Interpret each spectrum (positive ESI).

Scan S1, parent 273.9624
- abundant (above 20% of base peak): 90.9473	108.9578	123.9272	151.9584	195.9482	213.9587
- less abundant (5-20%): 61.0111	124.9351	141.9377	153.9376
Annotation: Likely inorganic or metal-containing ion. Confidence 0.80. Eluted at 303 s.

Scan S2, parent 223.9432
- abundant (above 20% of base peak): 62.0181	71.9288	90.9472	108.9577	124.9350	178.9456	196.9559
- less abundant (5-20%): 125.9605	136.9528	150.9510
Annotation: Likely inorganic or metal-containing ion. Confidence 0.80. Eluted at 322 s.

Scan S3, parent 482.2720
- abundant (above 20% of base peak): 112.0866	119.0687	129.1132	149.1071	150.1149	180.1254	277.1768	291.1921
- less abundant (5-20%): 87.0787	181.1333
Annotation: Unknown. Eluted at 349 s.

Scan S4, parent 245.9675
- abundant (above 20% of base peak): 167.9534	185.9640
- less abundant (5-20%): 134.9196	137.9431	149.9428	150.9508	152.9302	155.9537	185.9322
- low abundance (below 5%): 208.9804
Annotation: Likely inorganic or metal-containing ion. Confidence 0.80. Eluted at 358 s.

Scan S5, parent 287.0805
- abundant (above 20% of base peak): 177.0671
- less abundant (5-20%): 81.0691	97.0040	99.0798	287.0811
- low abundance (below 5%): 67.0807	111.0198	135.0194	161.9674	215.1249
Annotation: Likely CCC1(COP(C)(=O)OC)COP(C)(=O)OC1 (C9H20O6P2, [M+H]+). Likely class: Organooxygen compounds. Confidence 0.77. Eluted at 285 s.
Ranked candidates for C9H20O6P2 [M+H]+: CCC1(COP(C)(=O)OC)COP(C)(=O)OC1, p=0.77; none of these, p=0.23
Fragment ions: 81.0691: C6H9+; 97.0040: CH6O3P+; 99.0798: C6H11O+; 177.0671: C7H14O3P+ (piece *CC1(CC)COP(C)(=O)OC1); 287.0811: C9H21O6P2+ (precursor)

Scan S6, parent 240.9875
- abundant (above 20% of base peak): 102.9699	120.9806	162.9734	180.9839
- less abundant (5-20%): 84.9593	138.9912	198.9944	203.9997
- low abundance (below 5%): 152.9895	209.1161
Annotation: Ion formula probably C7H7FN2NaOS2+. Confidence 0.51. Eluted at 341 s.
Fragment ions: 180.9839: C5H3FN2NaOS+ (loss of C2H4S)

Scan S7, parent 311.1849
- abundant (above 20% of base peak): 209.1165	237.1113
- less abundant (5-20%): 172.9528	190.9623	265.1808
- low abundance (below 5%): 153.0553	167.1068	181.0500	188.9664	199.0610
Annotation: Ion C17H27O5+, likely [M+H]+ of C17H26O5; structure open. This scan alone may not settle the call. Confidence 0.87. Eluted at 356 s.
Fragment ions: 181.0500: C9H9O4+; 209.1165: C12H17O3+; 237.1113: C13H17O4+ (loss of C4H10O)

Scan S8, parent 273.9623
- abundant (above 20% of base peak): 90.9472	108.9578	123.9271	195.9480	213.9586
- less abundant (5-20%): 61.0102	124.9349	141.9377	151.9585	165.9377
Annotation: Likely inorganic or metal-containing ion. Confidence 0.80. Eluted at 328 s.

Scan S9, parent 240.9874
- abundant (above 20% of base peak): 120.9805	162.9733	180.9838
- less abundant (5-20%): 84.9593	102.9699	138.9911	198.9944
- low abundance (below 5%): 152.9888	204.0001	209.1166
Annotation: Ion formula probably C7H7FN2NaOS2+. Confidence 0.51. Eluted at 287 s.
Fragment ions: 180.9838: C5H3FN2NaOS+ (loss of C2H4S)

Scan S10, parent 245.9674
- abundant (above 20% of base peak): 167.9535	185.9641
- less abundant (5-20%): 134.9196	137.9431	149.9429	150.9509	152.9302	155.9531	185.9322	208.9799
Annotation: Likely inorganic or metal-containing ion. Confidence 0.80. Eluted at 302 s.

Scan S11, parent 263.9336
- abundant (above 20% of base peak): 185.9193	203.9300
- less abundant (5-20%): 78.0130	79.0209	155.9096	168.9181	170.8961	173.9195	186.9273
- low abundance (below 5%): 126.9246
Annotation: Likely inorganic or metal-containing ion. Confidence 0.80. Eluted at 295 s.

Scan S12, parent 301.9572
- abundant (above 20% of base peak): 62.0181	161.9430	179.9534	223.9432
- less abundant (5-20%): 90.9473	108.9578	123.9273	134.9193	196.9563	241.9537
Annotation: Likely inorganic or metal-containing ion. Confidence 0.80. Eluted at 327 s.

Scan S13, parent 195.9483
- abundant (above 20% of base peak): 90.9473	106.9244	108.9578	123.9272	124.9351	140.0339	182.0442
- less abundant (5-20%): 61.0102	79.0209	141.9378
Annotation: Likely inorganic or metal-containing ion. Confidence 0.80. Eluted at 322 s.

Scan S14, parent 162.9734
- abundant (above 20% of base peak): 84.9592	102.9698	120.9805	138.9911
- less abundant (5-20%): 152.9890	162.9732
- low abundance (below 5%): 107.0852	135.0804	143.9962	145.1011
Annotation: Reads as calcium adduct ion (CaC3H7O3S+). Confidence 0.65. Eluted at 346 s.

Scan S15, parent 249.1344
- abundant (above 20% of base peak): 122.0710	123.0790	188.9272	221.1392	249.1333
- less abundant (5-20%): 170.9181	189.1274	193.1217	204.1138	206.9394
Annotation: Precursor loses CO to 221.1392, CH3NO to 204.1138. Eluted at 358 s.

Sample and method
Mass spectrometer: LTQ Orbitrap Elite
Run type: standard
Material: palytoxin standard
Title: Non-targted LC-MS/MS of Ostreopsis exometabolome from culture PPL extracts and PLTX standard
Keywords: Ostreopsis, DOM, exometabolome
Repository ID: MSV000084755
